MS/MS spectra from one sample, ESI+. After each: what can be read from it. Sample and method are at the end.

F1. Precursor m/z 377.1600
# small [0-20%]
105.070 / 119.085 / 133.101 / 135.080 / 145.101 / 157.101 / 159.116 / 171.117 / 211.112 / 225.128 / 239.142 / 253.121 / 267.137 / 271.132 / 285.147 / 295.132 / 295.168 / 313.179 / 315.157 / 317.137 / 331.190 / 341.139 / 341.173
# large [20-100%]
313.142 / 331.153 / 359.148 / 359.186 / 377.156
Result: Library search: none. No formula scored well. Precursor loses 2 H2O to 341.139. Small ions: 171.117 C13H15+, 135.080 C9H11O+, 133.101 C10H13+, 119.085 C9H11+, 105.070 C8H9+. Elutes at 365 s.

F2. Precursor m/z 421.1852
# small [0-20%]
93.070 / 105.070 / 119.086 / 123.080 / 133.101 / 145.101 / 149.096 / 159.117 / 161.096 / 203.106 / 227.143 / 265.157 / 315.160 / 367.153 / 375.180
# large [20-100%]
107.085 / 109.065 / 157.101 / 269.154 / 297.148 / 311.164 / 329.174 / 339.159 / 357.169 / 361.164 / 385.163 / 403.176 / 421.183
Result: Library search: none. No formula scored well. Precursor loses H2O to 403.176, CH2O2 to 375.180, C2H4O2 to 361.164, CH2O2 + H2O to 357.169. Small ions: 159.117 C12H15+, 149.096 C10H13O+, 133.101 C10H13+, 123.080 C8H11O+, 119.086 C9H11+, 109.065 C7H9O+, 107.085 C8H11+, 105.070 C8H9+, 93.070 C7H9+. Elutes at 386 s.

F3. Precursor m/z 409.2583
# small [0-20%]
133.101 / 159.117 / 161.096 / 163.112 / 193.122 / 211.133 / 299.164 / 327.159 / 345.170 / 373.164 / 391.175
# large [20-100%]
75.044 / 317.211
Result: Ion formula probably C23H37O6+. (p = 0.61). Elutes at 366 s.
Annotated peaks: 75.044 C3H7O2+ | 133.101 C10H13+ | 159.117 C12H15+ | 161.096 C11H13O+ | 163.112 C11H15O+ | 193.122 C12H17O2+ | 211.133 C12H19O3+ | 317.211 C20H29O3+

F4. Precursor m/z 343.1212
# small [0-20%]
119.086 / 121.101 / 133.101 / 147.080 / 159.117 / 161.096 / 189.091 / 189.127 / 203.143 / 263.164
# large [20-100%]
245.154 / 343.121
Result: C16H23O6S+; most likely C16H22O6S as [M+H]+. No structure assigned. (p = 0.71). Elutes at 368 s.
Annotated peaks: 119.086 C9H11+ | 121.101 C9H13+ | 133.101 C10H13+ | 147.080 C10H11O+ | 159.117 C12H15+ | 161.096 C11H13O+ | 189.091 C12H13O2+ | 189.127 C13H17O+ | 203.143 C14H19O+ | 245.154 C16H21O2+ | 263.164 C16H23O3+ | 343.121 C16H23O6S+ precursor

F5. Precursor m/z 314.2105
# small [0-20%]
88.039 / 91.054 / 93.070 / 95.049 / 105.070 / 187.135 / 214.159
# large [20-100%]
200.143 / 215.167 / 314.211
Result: Ion formula probably C20H28NO2+. This scan alone may not settle the call. (p = 0.72). Elutes at 372 s.
Annotated peaks: 88.039 C3H6NO2+ | 91.054 C7H7+ | 93.070 C7H9+ | 95.049 C6H7O+ | 105.070 C8H9+ | 200.143 C14H18N+ | 214.159 C15H20N+ | 215.167 C15H21N+• | 314.211 C20H28NO2+ precursor

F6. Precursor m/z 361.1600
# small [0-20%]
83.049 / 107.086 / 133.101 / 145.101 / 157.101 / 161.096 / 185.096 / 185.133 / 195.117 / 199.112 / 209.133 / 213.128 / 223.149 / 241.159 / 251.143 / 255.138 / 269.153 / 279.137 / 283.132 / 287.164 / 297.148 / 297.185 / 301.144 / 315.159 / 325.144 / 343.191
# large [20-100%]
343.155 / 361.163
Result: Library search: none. No formula scored well. Small ions: 133.101 C10H13+, 107.086 C8H11+, 83.049 C5H7O+. Elutes at 389 s.

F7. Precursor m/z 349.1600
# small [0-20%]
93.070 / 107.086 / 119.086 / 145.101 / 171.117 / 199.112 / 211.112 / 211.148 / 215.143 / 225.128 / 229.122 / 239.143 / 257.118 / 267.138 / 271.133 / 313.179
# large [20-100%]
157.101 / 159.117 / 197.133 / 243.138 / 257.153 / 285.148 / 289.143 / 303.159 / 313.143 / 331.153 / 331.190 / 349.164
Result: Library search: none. No formula scored well. Small ions: 171.117 C13H15+, 159.117 C12H15+, 119.086 C9H11+, 107.086 C8H11+, 93.070 C7H9+. Elutes at 366 s.

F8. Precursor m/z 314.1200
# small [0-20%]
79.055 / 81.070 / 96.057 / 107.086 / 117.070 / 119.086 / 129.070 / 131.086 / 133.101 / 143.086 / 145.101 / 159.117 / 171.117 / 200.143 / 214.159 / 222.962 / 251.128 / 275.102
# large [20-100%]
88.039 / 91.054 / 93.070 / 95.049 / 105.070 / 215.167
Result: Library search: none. No formula scored well. Small ions: 171.117 C13H15+, 159.117 C12H15+, 143.086 C11H11+, 133.101 C10H13+, 131.086 C10H11+, 119.086 C9H11+, 117.070 C9H9+, 107.086 C8H11+, 105.070 C8H9+, 95.049 C6H7O+, 93.070 C7H9+, 91.054 C7H7+, 88.039 C3H6NO2+, 81.070 C6H9+, 79.055 C6H7+. Often a marker: 91.054 (benzyl or tropylium); isomers are possible. Elutes at 374 s.

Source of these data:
Source given for the study: environmental samples
Mass spectrometer: Q Exactive
Method: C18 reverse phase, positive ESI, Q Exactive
Material: seawater dissolved organic matter
Extract: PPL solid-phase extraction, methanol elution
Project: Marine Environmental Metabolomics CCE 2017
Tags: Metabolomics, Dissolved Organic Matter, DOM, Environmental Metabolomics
